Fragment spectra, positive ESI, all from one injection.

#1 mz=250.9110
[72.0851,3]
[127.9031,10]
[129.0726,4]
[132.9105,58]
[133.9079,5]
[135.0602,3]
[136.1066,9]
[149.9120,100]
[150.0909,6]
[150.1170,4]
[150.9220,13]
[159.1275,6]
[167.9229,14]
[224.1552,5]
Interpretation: Reads as inorganic or metal-containing ion. It comes off at 173 s.

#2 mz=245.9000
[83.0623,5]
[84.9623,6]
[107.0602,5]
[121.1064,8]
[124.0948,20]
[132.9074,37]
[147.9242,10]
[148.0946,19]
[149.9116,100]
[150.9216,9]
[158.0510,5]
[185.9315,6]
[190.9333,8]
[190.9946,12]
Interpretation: Reads as inorganic or metal-containing ion. This scan alone may not settle the call. It comes off at 20 s.

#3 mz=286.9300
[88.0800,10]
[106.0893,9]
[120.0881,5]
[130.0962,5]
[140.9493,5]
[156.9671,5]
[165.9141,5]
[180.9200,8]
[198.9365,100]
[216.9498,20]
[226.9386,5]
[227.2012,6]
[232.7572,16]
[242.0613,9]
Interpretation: Reads as inorganic or metal-containing ion. It comes off at 14 s.

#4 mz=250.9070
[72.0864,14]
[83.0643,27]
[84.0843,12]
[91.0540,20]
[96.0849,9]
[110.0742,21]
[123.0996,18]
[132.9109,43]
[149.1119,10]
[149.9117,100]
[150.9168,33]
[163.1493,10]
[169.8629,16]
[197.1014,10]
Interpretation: Reads as inorganic or metal-containing ion. This scan alone may not settle the call. It comes off at 35 s.

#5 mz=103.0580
[62.0201,1]
[74.0180,6]
[75.0224,5]
[76.0349,3]
[77.0422,100] = C3H9S+ (C2H2 lost)
[78.0443,5]
[79.0475,1]
[84.0043,1]
[86.0217,2]
[103.0584,13] = C5H11S+ (precursor)
Interpretation: Ion C5H11S+, likely [M+H]+ of C5H10S; structure open. It comes off at 53 s.
Possible structures for C5H10S [M+H]+ (probability): Cyclopentanethiol, SC1CCCC1, p=0.22; C#CS(C)(C)C, p=0.03; other, p=0.75

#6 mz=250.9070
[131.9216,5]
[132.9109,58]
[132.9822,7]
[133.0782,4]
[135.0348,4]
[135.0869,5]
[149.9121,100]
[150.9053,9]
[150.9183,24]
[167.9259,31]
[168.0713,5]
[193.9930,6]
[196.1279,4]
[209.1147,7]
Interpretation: Reads as inorganic or metal-containing ion. It comes off at 172 s.

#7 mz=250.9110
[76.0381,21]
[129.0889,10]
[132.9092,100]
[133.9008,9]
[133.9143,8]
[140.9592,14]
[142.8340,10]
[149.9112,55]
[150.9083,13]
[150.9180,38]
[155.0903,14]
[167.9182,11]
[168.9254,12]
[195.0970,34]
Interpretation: Reads as inorganic or metal-containing ion. It comes off at 217 s.

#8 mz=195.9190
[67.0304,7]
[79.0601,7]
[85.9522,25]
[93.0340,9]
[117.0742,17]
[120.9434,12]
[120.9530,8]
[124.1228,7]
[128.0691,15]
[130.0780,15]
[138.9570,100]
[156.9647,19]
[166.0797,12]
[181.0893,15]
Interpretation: Reads as inorganic or metal-containing ion. This scan alone may not settle the call. It comes off at 221 s.

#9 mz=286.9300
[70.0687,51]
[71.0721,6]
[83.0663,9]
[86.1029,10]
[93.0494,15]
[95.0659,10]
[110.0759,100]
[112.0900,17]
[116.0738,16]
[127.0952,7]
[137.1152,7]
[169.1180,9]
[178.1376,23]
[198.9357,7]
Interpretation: Reads as inorganic or metal-containing ion. This scan alone may not settle the call. It comes off at 35 s.

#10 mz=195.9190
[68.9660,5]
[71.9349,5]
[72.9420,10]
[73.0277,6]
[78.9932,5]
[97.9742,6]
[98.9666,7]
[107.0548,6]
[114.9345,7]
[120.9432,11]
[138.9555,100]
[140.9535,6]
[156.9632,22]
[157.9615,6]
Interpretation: Reads as inorganic or metal-containing ion. It comes off at 17 s.

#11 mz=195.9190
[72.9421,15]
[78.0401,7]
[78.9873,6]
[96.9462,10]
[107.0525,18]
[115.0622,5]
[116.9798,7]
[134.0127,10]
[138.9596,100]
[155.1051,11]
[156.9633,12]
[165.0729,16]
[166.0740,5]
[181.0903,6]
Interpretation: Reads as inorganic or metal-containing ion. This scan alone may not settle the call. It comes off at 272 s.

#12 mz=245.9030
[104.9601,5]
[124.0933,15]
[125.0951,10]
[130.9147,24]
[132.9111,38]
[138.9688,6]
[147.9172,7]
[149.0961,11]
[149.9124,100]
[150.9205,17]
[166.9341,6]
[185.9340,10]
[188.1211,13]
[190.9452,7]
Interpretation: Reads as inorganic or metal-containing ion. It comes off at 14 s.

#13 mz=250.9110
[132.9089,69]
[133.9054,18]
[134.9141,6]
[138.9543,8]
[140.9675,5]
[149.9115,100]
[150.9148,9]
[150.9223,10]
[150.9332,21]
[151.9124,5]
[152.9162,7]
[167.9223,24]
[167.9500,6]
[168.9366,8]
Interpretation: Reads as inorganic or metal-containing ion. It comes off at 3 s.

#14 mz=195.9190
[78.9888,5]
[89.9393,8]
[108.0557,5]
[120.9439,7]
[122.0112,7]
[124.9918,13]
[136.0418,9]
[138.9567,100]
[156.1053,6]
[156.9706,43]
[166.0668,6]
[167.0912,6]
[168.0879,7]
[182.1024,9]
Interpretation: Reads as inorganic or metal-containing ion. It comes off at 192 s.

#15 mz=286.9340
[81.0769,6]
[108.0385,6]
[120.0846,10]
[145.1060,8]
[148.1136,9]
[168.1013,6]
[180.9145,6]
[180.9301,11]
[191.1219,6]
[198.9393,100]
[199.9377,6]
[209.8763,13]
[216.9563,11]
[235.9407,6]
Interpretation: Reads as inorganic or metal-containing ion. It comes off at 10 s.

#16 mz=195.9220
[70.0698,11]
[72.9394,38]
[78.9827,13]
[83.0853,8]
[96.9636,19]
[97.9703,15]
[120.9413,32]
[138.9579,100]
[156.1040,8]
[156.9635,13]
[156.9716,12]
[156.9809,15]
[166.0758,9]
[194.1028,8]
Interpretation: Reads as inorganic or metal-containing ion. It comes off at 177 s.

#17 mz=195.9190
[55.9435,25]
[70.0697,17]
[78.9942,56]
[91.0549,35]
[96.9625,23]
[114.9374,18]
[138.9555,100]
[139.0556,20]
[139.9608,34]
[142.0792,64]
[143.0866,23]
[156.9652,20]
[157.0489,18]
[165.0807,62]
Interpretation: Reads as inorganic or metal-containing ion. This scan alone may not settle the call. It comes off at 347 s.
